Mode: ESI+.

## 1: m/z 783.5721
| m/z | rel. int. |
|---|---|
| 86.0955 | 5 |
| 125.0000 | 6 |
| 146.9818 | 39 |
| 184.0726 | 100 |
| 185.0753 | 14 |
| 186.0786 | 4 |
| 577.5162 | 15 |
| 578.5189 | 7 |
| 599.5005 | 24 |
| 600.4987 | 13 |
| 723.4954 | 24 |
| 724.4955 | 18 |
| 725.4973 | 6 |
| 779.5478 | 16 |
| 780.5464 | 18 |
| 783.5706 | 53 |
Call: Likely the lipid PC 36:4 (C44H80NO8P, [M+H]+). The selected precursor is its M+1 isotope peak. RT = 603 s

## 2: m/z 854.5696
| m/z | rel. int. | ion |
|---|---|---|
| 124.9960 | 4 |  |
| 184.0728 | 100 | C5H15NO4P+ |
| 185.0742 | 6 |  |
| 305.9771 | 5 |  |
| 808.9987 | 4 |  |
| 854.5676 | 38 | precursor |
Call: Likely the lipid PC 42:10 (C50H80NO8P, [M+H]+). RT = 617 s

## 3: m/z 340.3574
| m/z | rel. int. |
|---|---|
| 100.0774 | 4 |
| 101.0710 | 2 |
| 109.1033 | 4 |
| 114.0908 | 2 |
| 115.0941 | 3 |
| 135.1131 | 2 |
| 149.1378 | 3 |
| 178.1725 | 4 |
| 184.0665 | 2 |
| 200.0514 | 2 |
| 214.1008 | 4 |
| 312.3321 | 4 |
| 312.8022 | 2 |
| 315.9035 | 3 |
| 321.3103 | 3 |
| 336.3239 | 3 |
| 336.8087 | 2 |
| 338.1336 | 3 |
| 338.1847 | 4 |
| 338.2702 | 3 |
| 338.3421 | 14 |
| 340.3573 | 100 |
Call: Fragments with one fitting formula: 114.0908 C6H12NO+, 101.0710 C4H9N2O+. RT = 624 s

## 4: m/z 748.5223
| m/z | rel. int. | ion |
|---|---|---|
| 95.0825 | 5 |  |
| 125.0022 | 6 |  |
| 133.0960 | 4 |  |
| 146.9788 | 8 |  |
| 184.0728 | 100 | C5H15NO4P+ |
| 185.0760 | 6 |  |
| 203.1781 | 4 |  |
| 269.2230 | 4 |  |
| 330.2784 | 3 |  |
| 361.2734 | 28 | C23H37O3+ |
| 362.2772 | 4 |  |
| 388.2597 | 10 | C20H39NO4P+ |
| 389.2560 | 3 |  |
| 547.4786 | 4 |  |
| 569.4620 | 7 |  |
| 570.4436 | 4 |  |
| 605.5399 | 5 |  |
| 607.5180 | 10 | C38H72O3P+ loss of C5H3NO4 |
| 693.4564 | 9 |  |
| 694.4429 | 3 |  |
| 746.5411 | 4 |  |
| 746.6063 | 23 |  |
| 748.5273 | 29 | precursor |
Call: Best ion formula, uncertain: C43H75NO7P+. A better scan would help confirm this. RT = 656 s

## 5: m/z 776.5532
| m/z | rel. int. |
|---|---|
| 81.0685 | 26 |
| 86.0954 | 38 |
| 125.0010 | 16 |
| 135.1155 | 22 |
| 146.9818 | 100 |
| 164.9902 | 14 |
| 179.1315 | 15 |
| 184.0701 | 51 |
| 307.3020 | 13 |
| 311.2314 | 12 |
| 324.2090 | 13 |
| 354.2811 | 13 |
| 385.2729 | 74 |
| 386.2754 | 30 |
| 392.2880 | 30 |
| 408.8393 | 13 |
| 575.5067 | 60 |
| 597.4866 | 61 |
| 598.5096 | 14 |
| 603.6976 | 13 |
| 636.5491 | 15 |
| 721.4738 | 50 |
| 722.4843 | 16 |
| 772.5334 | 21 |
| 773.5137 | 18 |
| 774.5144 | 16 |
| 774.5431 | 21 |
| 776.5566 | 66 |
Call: Unknown. RT = 772 s

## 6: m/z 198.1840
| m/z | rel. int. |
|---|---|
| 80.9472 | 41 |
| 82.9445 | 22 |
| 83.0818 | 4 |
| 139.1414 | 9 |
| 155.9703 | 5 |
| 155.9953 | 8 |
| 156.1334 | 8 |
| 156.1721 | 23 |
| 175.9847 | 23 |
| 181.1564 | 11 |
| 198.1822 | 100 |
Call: Losses from the precursor: NH3 to 181.1564, C2H2O to 156.1721. RT = 784 s

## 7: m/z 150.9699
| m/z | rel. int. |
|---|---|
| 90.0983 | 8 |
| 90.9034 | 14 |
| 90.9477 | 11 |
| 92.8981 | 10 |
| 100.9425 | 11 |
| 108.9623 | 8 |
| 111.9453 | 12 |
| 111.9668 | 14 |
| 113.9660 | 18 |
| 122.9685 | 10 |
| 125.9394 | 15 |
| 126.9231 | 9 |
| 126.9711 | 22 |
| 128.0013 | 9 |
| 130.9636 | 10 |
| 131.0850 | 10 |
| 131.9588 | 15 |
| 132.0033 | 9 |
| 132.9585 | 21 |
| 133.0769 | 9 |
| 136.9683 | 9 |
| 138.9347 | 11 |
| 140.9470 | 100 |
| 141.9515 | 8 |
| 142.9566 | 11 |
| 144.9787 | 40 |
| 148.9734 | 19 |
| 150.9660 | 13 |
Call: Reads as inorganic or metal-containing ion. RT = 899 s

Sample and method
Organism: Mus musculus
Acquired on: maXis
Run details: health: autism spectrum disorder model
Dataset: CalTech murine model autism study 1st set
